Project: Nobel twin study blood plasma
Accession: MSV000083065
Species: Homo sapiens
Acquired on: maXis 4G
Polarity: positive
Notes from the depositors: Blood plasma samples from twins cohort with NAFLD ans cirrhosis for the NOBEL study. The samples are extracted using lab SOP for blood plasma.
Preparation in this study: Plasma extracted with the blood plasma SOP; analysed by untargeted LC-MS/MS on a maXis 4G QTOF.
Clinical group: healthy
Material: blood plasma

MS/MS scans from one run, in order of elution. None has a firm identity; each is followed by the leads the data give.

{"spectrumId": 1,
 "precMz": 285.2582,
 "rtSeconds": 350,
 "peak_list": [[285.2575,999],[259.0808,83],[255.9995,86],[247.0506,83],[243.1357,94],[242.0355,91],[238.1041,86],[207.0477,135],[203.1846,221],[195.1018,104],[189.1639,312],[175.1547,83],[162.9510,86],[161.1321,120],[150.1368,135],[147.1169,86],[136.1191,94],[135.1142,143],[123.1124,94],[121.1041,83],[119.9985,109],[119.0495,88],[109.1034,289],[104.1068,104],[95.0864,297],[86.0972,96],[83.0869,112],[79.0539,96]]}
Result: Low-mass fragments fit 161.1321 C12H17+, 147.1169 C11H15+, 79.0539 C6H7+.

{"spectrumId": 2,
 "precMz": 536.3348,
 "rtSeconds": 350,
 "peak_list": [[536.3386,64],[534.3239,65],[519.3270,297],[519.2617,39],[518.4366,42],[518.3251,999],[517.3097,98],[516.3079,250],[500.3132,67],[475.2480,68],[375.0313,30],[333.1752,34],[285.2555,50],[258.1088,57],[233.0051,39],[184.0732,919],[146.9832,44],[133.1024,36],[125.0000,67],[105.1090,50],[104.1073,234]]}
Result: Ion C26H51NO8P+, likely [M+H]+ of C26H50NO8P; structure open. Class: Glycerophospholipids. (p = 0.78).
Assigned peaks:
- 536.3386 = precursor
- 518.3251 = C26H49NO7P+
- 500.3132 = C26H47NO6P+
- 125.0000 = C2H6O4P+
- 104.1073 = C5H14NO+

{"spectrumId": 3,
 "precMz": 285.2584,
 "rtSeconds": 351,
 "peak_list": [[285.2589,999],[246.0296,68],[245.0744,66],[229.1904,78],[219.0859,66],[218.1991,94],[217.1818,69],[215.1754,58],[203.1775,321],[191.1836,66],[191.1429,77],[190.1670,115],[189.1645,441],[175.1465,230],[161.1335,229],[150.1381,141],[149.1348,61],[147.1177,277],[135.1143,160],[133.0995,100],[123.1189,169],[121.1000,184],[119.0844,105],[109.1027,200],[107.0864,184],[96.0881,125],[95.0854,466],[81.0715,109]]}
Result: Tentative composition C21H33+.

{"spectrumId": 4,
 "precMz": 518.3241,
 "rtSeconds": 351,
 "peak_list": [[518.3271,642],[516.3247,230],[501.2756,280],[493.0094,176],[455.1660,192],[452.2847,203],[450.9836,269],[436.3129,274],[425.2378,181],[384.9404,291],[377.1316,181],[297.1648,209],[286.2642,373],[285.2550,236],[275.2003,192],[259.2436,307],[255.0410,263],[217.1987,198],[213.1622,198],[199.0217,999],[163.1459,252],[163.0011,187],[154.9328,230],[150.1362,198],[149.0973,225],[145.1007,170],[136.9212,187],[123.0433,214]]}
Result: Tentative composition C26H49NO7P+. This scan alone may not settle the call.

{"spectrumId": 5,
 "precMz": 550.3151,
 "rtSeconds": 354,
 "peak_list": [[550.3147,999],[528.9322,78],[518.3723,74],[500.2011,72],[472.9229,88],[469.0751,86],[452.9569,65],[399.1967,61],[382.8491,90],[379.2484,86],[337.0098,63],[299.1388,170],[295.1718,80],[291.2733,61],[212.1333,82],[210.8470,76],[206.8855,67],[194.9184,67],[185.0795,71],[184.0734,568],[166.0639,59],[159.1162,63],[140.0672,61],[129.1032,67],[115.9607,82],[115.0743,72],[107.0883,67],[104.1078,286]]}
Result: Tentative composition C26H49NO9P+.

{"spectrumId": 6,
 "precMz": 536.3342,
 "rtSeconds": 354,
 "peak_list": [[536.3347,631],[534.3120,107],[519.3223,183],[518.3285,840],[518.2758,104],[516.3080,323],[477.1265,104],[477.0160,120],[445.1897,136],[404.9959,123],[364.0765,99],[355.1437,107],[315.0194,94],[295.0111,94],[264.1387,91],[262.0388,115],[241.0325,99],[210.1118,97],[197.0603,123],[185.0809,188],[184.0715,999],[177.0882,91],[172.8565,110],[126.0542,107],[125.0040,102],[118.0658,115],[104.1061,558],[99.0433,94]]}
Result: Ion formula C26H51NO8P+; adduct and structure open.

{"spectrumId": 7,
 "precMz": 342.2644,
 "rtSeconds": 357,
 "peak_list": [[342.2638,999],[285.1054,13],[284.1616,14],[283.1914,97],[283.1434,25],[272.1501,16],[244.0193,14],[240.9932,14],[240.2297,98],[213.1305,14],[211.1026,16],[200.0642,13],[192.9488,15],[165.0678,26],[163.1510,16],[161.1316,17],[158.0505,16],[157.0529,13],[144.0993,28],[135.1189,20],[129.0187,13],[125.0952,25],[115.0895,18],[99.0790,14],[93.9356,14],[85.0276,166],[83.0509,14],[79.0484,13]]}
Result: Tentative composition C19H36NO4+. Class: Fatty Acyls. (p = 0.80).
Assigned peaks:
- 342.2638 = precursor
- 283.1914 = C16H27O4+
- 161.1316 = C12H17+
- 129.0187 = C5H5O4+
- 125.0952 = C8H13O+
- 85.0276 = C4H5O2+

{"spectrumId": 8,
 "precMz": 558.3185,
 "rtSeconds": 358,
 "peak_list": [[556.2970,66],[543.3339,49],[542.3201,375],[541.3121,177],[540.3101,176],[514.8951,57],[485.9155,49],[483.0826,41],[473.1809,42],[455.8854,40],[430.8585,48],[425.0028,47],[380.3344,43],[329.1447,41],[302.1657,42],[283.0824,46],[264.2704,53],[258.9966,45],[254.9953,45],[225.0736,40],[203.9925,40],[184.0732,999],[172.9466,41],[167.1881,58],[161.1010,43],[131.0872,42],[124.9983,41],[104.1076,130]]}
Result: Ion C28H49NO8P+, likely [M+H]+ of C28H48NO8P; structure open. Class: Glycerophospholipids. (p = 0.76).
Assigned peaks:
- 540.3101 = C28H47NO7P+
- 104.1076 = C5H14NO+

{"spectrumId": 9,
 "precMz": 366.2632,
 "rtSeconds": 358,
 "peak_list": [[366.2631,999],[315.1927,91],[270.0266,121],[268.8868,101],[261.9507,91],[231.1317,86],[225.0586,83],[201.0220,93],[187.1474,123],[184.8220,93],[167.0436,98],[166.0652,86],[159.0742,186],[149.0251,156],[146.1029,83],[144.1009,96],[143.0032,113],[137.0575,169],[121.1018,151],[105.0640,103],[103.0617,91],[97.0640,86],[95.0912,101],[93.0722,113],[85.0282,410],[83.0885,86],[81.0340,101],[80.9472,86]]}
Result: Tentative composition C21H36NO4+.

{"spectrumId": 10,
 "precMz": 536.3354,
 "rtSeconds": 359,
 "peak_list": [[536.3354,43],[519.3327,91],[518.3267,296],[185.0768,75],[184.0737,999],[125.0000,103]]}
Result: Ion C26H51NO8P+, likely [M+H]+ of C26H50NO8P; structure open. Class: Glycerophospholipids. (p = 0.80).
Assigned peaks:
- 536.3354 = precursor
- 125.0000 = C2H6O4P+

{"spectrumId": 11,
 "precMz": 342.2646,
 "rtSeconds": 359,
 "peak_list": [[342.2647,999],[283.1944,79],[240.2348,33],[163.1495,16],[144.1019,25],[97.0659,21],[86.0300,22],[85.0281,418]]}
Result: Ion formula C19H36NO4+; adduct and structure open. This scan alone may not settle the call. (p = 0.97).
Assigned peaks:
- 342.2647 = precursor
- 144.1019 = C7H14NO2+
- 85.0281 = C4H5O2+

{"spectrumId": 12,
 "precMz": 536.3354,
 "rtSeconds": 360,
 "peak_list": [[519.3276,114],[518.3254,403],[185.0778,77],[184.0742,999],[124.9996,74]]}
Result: Ion C26H51NO8P+, likely [M+H]+ of C26H50NO8P; structure open. Class: Glycerophospholipids. (p = 0.81).
Assigned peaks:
- 518.3254 = C26H49NO7P+
- 124.9996 = C2H6O4P+

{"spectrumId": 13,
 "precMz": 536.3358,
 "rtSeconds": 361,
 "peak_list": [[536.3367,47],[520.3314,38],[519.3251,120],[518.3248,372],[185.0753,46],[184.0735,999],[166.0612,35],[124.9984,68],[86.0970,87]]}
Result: Ion C26H51NO8P+, likely [M+H]+ of C26H50NO8P; structure open. Class: Glycerophospholipids. (p = 0.78).
Assigned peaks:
- 536.3367 = precursor
- 518.3248 = C26H49NO7P+
- 86.0970 = C5H12N+

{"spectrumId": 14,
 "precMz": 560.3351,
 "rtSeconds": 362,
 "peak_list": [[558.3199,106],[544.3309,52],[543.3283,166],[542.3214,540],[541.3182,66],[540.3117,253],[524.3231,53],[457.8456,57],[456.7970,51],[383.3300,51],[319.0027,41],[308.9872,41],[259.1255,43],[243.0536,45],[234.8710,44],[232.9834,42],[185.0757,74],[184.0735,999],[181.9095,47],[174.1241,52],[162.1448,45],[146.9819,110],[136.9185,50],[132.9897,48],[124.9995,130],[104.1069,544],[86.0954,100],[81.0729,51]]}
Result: A weak lead: LPC 20:4;O, C28H50NO8P, [M+H]+. (p = 0.65).
Assigned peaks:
- 383.3300 = C27H43O+
- 124.9995 = C2H6O4P+
- 104.1069 = C5H14NO+

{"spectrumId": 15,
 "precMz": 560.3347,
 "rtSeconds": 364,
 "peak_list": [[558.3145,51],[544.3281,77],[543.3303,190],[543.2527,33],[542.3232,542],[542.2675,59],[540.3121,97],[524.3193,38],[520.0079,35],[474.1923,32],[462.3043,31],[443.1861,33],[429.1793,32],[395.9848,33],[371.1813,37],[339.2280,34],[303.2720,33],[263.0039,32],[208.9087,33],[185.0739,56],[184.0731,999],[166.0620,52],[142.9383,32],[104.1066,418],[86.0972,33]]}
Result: Ion C28H51NO8P+, likely [M+H]+ of C28H50NO8P; structure open. Class: Glycerophospholipids. (p = 0.94).
Assigned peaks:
- 543.3303 = C28H50NO7P+•
- 542.3232 = C28H49NO7P+
- 166.0620 = C5H13NO3P+
- 104.1066 = C5H14NO+

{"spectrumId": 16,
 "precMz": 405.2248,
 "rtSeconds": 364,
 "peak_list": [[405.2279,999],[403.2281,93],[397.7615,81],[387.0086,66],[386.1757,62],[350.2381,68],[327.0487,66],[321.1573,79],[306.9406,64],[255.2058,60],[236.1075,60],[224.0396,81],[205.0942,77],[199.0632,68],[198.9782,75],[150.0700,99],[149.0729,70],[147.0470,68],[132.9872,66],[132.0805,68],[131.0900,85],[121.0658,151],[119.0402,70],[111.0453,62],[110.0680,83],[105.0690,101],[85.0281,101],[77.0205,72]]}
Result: Low-mass fragments fit 132.0805 C9H10N+, 85.0281 C4H5O2+.

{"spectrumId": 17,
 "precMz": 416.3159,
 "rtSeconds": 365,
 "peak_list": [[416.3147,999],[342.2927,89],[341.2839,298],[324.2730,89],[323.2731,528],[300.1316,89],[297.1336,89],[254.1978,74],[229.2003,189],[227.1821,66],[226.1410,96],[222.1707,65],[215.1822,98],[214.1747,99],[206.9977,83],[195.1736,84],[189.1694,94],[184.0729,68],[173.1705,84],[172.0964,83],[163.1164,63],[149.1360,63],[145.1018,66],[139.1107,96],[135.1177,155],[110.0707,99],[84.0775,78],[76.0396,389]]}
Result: Tentatively Glycolithocholic acid, CC(CCC(=O)NCC(=O)O)C1CCC2C3CCC4CC(O)CCC4(C)C3CCC12C or a related isomer (C26H43NO4, [M+H-H2O]+).

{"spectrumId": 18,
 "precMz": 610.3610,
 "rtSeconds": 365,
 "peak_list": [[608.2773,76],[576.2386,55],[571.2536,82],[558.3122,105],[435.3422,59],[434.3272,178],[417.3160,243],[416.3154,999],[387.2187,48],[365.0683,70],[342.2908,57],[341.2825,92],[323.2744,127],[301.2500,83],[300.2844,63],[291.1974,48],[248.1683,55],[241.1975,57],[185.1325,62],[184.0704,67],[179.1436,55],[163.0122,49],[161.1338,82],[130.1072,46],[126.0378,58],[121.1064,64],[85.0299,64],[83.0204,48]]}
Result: Ion C32H52NO10+, likely [M+H]+ of C32H51NO10; structure open. This scan alone may not settle the call. (p = 0.71).
Assigned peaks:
- 434.3272 = C26H44NO4+
- 416.3154 = C26H42NO3+
- 341.2825 = C24H37O+
- 323.2744 = C24H35+
- 185.1325 = C14H17+
- 179.1436 = C12H19O+
Candidates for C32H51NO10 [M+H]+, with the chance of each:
- CC(CCC(=O)NCC(=O)O)C1CCC2C3CCC4CC(OC5OC(C(=O)O)C(O)C(O)C5O)CCC4(C)C3CCC12C, p=0.18
- something else, p=0.82

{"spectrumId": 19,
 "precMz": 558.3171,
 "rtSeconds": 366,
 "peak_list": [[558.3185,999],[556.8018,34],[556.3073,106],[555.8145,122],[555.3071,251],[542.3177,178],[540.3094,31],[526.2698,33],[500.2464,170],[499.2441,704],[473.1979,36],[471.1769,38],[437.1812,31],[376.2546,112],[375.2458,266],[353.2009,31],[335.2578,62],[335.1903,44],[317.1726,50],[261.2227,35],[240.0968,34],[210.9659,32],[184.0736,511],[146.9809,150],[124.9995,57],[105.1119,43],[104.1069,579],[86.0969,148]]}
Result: Likely the lipid PC 18:1 (C26H50NO8P, [M+Na]+). (p = 0.81).
Assigned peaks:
- 558.3185 = precursor
- 499.2441 = C23H41NaO8P+
- 335.2578 = C21H35O3+
- 146.9809 = C2H5NaO4P+
- 104.1069 = C5H14NO+
- 86.0969 = C5H12N+
